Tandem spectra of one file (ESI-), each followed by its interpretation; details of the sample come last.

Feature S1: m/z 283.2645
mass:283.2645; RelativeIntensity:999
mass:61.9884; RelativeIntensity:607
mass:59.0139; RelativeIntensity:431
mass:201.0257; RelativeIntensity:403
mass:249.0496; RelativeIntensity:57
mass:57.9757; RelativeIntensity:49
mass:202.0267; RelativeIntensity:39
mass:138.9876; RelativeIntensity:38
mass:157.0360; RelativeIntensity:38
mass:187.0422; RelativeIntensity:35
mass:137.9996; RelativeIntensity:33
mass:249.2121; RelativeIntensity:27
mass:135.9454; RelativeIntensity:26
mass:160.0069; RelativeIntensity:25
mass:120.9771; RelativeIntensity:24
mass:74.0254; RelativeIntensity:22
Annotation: Best ion formula, uncertain: C18H35O2-. The spectrum may be mixed. Elutes at 292 s. CE 77.

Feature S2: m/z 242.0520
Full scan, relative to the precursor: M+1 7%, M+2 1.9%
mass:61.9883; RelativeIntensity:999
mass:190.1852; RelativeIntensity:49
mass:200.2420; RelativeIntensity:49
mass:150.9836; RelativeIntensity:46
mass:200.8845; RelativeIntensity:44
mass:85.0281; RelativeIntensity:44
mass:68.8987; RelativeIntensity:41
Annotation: Losses from the precursor: C6H12O6 to 61.9883. Best ion formula, uncertain: C6H12NO9-. This scan alone may not settle the call. (p = 0.82). Elutes at 292 s. CE 77.

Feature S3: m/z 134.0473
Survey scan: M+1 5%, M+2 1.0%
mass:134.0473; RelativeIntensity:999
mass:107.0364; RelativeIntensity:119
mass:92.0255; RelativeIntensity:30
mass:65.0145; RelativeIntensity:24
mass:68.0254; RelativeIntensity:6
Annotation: Losses from the precursor: HCN to 107.0364. Fragment formulas: 107.0364 C4H3N4-, 92.0255 C4H2N3-. [M-H]- of C5H5N5; probably Adenine, Nc1nc[nH]c2ncnc1-2 or a near isomer. (p = 0.75). Elutes at 293 s. CE 77.
Chance of each structure for C5H5N5 [M-H]-: 0.47 Adenine, Nc1nc[nH]c2ncnc1-2; 0.53 other

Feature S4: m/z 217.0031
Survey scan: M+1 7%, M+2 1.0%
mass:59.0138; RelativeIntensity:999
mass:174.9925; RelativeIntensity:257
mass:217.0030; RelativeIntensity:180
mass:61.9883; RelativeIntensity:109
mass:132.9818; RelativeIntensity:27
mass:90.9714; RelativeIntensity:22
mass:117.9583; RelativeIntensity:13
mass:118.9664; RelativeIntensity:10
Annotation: Losses from the precursor: C2H2O to 174.9925. Low-mass fragments fit 59.0138 C2H3O2-. Elutes at 293 s. CE 77.

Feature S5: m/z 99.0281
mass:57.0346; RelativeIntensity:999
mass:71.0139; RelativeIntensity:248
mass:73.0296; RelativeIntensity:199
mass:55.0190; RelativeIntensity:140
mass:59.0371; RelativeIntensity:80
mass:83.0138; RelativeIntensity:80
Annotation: Ion formula C4H4NO2-; adduct and structure open. What was isolated is the M+1 isotope of that ion. The spectrum may be mixed. Elutes at 293 s. CE 77.

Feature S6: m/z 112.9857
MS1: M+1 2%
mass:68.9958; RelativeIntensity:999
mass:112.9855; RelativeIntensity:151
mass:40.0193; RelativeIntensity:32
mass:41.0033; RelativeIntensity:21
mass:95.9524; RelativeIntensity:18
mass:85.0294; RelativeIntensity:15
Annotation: Losses from the precursor: CO2 to 68.9958. [M-H]- of C2HF3O2, probably Trifluoroacetic acid, O=C(O)C(F)(F)F. Likely class: Carboxylic acids and derivatives. (p = 0.82). Elutes at 293 s. CE 77.
Chance of each structure for C2HF3O2 [M-H]-: 0.82 Trifluoroacetic acid, O=C(O)C(F)(F)F; 0.18 other

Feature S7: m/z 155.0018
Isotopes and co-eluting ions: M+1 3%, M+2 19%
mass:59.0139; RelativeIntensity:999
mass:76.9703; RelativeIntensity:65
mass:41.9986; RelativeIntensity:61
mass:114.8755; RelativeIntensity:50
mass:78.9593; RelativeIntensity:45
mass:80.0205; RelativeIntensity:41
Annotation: Best ion formula, uncertain: C3H7O5S-. This scan alone may not settle the call. (p = 0.87). Elutes at 294 s. CE 77.

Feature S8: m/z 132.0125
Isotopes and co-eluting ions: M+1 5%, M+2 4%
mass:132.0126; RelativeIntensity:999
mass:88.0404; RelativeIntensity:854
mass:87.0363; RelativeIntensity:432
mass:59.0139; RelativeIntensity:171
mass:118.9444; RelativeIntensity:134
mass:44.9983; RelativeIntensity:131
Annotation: Main product ions: 88.0404 C3H6NO2-, 59.0139 C2H3O2-, 44.9983 CHO2-. Best ion formula, uncertain: C4H6NO2S-. (p = 0.53). Elutes at 294 s. CE 77.
Chance of each structure for C4H7NO2S [M-H]-: 0.09 Thiazolidine-4-carboxylic acid, O=C(O)C1CSCN1; 0.03 CC(NC=S)C(=O)O (in silico); 0.88 other

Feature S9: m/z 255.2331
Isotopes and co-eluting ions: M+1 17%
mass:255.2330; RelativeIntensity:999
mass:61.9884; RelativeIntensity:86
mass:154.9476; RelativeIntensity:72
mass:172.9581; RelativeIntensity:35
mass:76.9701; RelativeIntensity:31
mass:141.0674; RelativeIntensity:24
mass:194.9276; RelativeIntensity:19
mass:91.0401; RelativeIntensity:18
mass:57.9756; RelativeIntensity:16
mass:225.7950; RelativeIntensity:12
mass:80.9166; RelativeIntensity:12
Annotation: Ion formula C16H31O2-; adduct and structure open. Elutes at 294 s. CE 77.

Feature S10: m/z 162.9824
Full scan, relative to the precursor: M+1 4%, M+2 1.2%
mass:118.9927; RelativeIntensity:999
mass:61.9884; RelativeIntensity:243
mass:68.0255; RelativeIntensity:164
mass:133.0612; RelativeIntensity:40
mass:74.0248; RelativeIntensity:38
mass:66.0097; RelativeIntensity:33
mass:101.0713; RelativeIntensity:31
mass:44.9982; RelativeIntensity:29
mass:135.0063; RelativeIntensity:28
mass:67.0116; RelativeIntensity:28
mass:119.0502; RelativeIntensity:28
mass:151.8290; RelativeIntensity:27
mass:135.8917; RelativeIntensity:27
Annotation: Losses from the precursor: CO2 to 118.9927. Best ion formula, uncertain: C3F5O2-. (p = 0.87). Elutes at 295 s. CE 77.

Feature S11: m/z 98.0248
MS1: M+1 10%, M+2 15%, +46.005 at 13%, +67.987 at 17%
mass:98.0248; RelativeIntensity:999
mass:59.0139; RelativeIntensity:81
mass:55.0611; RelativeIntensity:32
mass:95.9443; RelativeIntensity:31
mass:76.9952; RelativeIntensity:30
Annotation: Likely formula C4H5NO2 ([M-H]-, ion C4H4NO2-). Elutes at 295 s. CE 77.

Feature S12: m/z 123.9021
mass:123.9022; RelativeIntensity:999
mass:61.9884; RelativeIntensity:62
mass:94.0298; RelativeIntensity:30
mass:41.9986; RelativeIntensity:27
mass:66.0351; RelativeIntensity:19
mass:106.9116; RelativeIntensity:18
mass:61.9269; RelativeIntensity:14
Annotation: Not annotated. Elutes at 295 s. CE 77.

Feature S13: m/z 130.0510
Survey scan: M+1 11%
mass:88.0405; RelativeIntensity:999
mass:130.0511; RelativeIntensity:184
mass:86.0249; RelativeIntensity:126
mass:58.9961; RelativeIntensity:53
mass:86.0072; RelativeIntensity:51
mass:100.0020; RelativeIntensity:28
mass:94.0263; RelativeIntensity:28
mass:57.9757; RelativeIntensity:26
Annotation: Losses from the precursor: C2H2O to 88.0405. Assigned ions: 88.0405 C3H6NO2-, 86.0249 C3H4NO2-. [M-H]- of C5H9NO3; best candidate, uncertain: N-acetylalanine, CC(=O)NC(C)C(=O)O. Likely class: Carboxylic acids and derivatives. (p = 0.65). Elutes at 296 s. CE 77.
Chance of each structure for C5H9NO3 [M-H]-: 0.65 N-acetylalanine, CC(=O)NC(C)C(=O)O; 0.35 other

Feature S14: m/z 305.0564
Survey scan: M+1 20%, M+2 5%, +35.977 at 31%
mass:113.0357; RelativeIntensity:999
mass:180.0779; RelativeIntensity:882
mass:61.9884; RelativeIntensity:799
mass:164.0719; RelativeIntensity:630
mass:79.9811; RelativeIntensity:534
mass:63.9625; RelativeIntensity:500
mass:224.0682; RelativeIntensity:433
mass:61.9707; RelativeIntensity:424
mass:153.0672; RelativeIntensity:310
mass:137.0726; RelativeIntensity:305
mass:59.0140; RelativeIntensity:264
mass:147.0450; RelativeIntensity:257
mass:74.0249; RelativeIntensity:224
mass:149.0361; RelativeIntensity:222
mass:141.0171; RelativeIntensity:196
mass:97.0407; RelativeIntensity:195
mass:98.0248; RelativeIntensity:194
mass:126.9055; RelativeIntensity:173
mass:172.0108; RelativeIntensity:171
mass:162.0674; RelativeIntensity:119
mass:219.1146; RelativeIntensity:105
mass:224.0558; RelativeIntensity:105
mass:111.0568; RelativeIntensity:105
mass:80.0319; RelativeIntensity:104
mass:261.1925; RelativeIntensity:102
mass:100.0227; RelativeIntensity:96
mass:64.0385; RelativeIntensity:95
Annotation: Best ion formula, uncertain: C9H13N4O6S-. (p = 0.81). Elutes at 296 s. CE 77.

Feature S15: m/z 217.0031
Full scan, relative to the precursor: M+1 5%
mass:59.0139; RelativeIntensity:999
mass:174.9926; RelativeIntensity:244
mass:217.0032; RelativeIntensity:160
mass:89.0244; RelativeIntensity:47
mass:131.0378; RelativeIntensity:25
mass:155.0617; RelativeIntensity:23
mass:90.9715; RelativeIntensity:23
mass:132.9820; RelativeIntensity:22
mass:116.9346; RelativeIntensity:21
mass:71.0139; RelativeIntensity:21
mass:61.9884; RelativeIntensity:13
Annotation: Losses from the precursor: C2H2O to 174.9926. Low-mass fragments fit 59.0139 C2H3O2-. Candidate ion formulas, none certain: C4H11O6P2-, score 0.20. Elutes at 298 s. CE 77.

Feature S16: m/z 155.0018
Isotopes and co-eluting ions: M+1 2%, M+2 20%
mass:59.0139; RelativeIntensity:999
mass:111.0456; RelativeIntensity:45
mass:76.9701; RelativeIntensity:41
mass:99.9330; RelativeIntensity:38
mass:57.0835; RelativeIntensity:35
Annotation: Best ion formula, uncertain: C3H7O5S-. This scan alone may not settle the call. (p = 0.87). Elutes at 299 s. CE 77.

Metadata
Species: Mus musculus
Instrument: Thermo orbitrap exploris 240
Sample: treatment: 13C-labelled BCAA (Leu, Ile, Val) tracer; genotype: control (empty vector); time: 2 h; material: differentiated brown adipocytes; Cell
Data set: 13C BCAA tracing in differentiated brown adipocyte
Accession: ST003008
